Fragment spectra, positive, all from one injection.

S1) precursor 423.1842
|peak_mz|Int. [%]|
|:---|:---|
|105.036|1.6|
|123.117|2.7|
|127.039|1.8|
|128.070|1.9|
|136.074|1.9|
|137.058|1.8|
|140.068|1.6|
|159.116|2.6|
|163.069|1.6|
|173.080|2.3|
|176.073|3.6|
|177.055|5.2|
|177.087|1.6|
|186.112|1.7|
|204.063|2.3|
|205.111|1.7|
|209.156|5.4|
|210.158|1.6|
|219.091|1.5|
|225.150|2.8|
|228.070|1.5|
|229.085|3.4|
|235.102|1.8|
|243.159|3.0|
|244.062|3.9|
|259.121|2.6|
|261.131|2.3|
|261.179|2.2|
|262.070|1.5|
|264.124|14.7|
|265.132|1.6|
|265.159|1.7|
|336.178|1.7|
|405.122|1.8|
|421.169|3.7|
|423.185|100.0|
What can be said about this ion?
Mass differences fit C6H10O5 to 261.131. By mass alone: 128.070 C6H10NO2+, 123.117 C9H15+. Retention time: 1.3 min.

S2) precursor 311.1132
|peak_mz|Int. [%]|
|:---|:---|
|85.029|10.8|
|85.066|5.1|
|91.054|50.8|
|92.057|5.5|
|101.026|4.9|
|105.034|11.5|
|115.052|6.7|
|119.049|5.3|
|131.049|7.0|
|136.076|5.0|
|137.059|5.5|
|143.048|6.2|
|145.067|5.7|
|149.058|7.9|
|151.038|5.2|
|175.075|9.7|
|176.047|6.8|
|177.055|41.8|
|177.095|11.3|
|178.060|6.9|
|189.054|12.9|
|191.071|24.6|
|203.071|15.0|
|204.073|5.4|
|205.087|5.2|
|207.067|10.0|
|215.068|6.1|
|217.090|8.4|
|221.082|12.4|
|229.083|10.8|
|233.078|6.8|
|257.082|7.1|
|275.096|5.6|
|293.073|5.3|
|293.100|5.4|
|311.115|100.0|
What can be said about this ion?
Mass differences fit 3 H2O to 257.082, C6H12O6 to 131.049. By mass alone: 136.076 C8H10NO+, 91.054 C7H7+, 85.029 C4H5O2+. Often a marker: 91.054 (benzyl or tropylium); isomers are possible. Retention time: 1.4 min.

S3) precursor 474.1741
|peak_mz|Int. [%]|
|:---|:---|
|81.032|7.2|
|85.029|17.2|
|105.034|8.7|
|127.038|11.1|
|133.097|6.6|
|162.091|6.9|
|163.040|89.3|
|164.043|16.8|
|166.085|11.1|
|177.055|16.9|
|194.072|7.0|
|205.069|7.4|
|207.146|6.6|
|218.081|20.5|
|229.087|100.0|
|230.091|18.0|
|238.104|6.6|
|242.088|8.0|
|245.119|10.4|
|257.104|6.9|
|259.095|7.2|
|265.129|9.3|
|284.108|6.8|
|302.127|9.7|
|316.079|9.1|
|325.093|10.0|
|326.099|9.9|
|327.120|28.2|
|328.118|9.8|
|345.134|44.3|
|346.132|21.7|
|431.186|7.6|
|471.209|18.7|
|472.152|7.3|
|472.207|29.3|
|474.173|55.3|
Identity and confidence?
Likely formula C20H23N7O7 ([M+H]+, ion C20H24N7O7+). A better scan would help confirm this. Confidence 0.77. Retention time: 1.4 min.
Structure candidates for C20H23N7O7 [M+H]+, most likely first: Folinic acid, Nc1nc(=O)c2c([nH]1)NCC(CNc1ccc(C(=O)NC(CCC(=O)O)C(=O)O)cc1)N2C=O (25%) | 10-Formyltetrahydrofolate, Nc1nc2c(c(=O)[nH]1)NC(CN(C=O)c1ccc(C(=O)NC(CCC(=O)O)C(=O)O)cc1)CN2 (19%) | CN1C(=O)c2nc(N)nc(=O)n2CC1CNc1ccc(C(=O)NC(CCC(=O)O)C(=O)O)cc1 (5%) | not listed (51%)

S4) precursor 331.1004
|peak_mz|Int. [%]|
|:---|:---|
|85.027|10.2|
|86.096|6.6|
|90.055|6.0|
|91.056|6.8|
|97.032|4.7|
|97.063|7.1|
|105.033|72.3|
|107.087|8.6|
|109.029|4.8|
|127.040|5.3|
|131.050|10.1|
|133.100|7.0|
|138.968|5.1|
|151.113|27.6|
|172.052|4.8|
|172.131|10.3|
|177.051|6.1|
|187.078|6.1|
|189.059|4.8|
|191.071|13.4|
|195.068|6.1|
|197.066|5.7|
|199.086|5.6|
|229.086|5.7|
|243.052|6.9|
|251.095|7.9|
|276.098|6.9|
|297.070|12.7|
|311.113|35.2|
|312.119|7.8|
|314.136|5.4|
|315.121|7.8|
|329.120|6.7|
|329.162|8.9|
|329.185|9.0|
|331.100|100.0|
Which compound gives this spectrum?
Likely formula C12H20O9 ([M+Na]+, ion C12H20NaO9+). A better scan would help confirm this. Confidence 0.73. Retention time: 1.4 min.

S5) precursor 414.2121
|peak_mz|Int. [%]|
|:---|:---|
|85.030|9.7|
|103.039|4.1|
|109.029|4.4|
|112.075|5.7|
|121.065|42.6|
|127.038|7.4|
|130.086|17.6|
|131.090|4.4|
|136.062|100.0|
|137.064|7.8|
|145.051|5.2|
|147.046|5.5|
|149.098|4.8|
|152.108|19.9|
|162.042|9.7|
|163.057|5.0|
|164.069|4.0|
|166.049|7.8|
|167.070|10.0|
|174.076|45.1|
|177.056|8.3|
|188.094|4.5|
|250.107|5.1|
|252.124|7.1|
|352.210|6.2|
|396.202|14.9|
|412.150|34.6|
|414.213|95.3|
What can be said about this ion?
Mass differences fit H2O to 396.202. By mass alone: 174.076 C7H12NO4+, 162.042 C6H4N5O+, 152.108 C9H14NO+, 145.051 C7H5N4+, 136.062 C5H6N5+, 121.065 C8H9O+. Often a marker: 136.062 (protonated adenine); isomers are possible. Retention time: 1.4 min.

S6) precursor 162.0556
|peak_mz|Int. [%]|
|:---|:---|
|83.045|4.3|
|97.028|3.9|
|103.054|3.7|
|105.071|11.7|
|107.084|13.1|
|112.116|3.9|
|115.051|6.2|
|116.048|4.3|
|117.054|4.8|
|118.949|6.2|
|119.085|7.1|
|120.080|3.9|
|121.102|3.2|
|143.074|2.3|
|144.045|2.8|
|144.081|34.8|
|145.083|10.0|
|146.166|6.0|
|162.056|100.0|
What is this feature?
The ion is C9H8NO2+. A better scan would help confirm this. Retention time: 1.4 min.

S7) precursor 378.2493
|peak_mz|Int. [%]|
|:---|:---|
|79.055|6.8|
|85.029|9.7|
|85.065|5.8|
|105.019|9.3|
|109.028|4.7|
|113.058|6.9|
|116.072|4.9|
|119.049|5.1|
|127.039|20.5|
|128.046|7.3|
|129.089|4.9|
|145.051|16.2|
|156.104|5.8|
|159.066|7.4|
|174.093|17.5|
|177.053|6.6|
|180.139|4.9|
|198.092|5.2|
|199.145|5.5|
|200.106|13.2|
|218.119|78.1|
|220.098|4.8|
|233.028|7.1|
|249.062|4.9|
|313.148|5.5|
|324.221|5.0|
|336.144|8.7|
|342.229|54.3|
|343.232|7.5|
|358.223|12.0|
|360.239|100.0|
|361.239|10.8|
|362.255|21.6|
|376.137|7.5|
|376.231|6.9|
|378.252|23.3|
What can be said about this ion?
Mass differences fit H2O to 360.239, 2 H2O to 342.229. Tentatively O=C(CCCO)CCCCC(O)CCCC(O)C1NC(CO)C(O)C1O or a related isomer (C18H35NO7, [M+H]+). Confidence 0.50. Retention time: 1.4 min.

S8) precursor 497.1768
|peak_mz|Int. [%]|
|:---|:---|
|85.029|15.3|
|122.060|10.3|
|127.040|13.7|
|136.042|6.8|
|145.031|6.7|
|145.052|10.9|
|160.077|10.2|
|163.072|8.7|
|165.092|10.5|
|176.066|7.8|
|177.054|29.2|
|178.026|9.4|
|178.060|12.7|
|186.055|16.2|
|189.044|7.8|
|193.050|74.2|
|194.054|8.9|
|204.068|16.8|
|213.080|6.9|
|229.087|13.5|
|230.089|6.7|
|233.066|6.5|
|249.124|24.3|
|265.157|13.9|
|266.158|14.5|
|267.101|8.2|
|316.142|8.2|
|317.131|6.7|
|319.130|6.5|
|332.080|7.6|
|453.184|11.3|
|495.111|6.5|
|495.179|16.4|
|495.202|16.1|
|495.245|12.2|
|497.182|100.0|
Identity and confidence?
By mass alone: 122.060 C7H8NO+, 85.029 C4H5O2+. Retention time: 1.4 min.

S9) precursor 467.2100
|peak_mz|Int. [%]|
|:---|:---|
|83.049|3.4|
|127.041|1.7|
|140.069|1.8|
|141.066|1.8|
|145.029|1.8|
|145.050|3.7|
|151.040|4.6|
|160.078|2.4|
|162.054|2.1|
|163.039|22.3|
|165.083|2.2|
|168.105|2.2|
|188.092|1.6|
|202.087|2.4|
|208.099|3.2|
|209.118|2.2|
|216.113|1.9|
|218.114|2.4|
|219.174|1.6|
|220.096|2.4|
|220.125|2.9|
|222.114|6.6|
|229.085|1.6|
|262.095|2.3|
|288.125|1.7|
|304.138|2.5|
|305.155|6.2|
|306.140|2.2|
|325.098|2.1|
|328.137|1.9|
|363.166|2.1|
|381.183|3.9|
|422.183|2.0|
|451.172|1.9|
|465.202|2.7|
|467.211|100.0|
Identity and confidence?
Likely formula C18H36O12 ([M+Na]+, ion C18H36NaO12+). Another ion of the same compound would help confirm this. Confidence 0.72. Retention time: 1.4 min.

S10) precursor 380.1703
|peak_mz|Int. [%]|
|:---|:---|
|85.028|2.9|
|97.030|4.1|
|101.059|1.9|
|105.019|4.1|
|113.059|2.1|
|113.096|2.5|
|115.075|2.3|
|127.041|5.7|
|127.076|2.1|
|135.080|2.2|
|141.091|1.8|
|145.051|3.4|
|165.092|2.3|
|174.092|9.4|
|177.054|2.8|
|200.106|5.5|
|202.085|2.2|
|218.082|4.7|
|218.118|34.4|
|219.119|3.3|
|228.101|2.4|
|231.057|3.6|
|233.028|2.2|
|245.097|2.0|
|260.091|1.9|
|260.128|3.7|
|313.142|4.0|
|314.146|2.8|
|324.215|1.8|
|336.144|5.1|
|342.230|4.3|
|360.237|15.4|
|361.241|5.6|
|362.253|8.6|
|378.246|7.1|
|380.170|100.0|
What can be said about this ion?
Mass differences fit C6H10O5 to 218.118, C6H12O6 to 200.106. Likely formula C19H25NO7 ([M+H]+, ion C19H26NO7+). A better scan would help confirm this. Confidence 0.70. Retention time: 1.5 min.

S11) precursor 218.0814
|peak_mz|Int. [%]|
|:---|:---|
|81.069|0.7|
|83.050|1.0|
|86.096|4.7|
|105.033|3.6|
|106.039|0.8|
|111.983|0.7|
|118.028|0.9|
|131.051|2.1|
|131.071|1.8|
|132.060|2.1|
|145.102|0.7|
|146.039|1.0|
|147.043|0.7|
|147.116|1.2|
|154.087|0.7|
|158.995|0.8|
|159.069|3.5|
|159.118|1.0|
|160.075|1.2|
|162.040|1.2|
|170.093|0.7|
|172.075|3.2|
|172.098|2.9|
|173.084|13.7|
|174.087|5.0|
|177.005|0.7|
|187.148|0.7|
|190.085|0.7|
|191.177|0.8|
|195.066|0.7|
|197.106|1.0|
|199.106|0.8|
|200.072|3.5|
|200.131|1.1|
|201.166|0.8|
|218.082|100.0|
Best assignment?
Mass differences fit H2O to 200.072, CH2O2 to 172.075. Fragments: 200.072 C12H10NO2+, 118.028 C7H4NO+, 105.033 C7H5O+, 83.050 C5H7O+. Likely formula C12H11NO3 ([M+H]+, ion C12H12NO3+). Retention time: 1.5 min.

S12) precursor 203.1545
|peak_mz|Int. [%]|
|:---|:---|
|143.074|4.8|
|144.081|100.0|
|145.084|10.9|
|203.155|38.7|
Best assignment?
Mass differences fit C3H9N to 144.081. The ion is C13H19N2+. Class: Indoles and derivatives. A better scan would help confirm this. Confidence 0.97. Retention time: 1.6 min.

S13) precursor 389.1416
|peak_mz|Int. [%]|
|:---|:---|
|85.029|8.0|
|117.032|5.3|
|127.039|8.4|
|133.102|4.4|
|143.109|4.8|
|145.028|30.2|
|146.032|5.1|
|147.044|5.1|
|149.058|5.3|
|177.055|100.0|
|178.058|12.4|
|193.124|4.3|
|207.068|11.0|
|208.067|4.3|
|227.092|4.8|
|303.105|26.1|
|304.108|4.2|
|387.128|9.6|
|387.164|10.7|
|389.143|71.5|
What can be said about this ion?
Tentative composition C15H26NaO10+. A better scan would help confirm this. Confidence 0.70. Retention time: 1.6 min.

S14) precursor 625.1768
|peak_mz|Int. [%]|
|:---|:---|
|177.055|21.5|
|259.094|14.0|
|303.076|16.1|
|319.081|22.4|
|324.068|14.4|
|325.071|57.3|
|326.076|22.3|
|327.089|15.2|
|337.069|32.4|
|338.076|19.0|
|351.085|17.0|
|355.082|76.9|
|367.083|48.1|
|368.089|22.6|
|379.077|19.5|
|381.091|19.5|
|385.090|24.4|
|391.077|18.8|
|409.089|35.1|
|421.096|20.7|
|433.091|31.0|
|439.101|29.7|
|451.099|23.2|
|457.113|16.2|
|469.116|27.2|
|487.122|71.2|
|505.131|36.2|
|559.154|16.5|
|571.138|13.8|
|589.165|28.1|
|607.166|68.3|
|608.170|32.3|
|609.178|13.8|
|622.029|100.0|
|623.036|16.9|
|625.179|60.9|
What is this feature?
Mass differences fit H2O to 607.166. The ion is C28H33O16+. A better scan would help confirm this. Retention time: 1.6 min.

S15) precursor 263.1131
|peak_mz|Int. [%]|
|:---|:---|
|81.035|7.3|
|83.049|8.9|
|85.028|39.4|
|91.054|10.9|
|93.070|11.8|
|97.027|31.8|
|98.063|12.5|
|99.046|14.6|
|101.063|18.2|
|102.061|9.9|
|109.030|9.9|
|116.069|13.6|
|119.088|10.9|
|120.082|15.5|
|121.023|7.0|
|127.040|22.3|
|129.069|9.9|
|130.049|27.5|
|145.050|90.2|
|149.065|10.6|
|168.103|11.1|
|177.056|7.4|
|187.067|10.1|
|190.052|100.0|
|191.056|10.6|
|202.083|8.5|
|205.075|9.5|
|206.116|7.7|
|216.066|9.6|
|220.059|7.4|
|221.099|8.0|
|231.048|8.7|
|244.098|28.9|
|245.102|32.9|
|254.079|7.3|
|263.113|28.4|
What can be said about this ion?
Mass differences fit H2O to 245.102. By mass alone: 168.103 C9H14NO2+, 145.050 C6H9O4+, 127.040 C6H7O3+, 93.070 C7H9+, 85.028 C4H5O2+, 83.049 C5H7O+. Retention time: 1.7 min.

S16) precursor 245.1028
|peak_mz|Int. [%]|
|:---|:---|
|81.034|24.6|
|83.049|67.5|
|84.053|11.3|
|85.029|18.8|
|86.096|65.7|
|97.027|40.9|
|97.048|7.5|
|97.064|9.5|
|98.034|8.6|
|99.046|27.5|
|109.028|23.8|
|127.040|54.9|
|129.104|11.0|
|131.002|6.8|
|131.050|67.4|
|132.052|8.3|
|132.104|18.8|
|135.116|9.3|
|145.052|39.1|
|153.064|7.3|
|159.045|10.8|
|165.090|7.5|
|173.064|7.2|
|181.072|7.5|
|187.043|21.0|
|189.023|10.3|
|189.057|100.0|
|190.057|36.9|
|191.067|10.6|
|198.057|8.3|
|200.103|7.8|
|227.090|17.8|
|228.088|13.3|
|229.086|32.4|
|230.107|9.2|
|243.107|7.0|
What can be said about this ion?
Mass differences fit C6H10O4 to 99.046, C6H10O5 to 83.049. By mass alone: 109.028 C6H5O2+, 86.096 C5H12N+, 85.029 C4H5O2+, 81.034 C5H5O+. Often a marker: 86.096 (leucine or isoleucine immonium); isomers are possible. Retention time: 1.7 min.

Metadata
Organism: Citrus sinensis
MS platform: maXis 4G
Preparation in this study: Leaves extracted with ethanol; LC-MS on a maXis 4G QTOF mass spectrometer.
Material: leaf
Method: maXis 4G LC-MS
Extract: ethanol
Title: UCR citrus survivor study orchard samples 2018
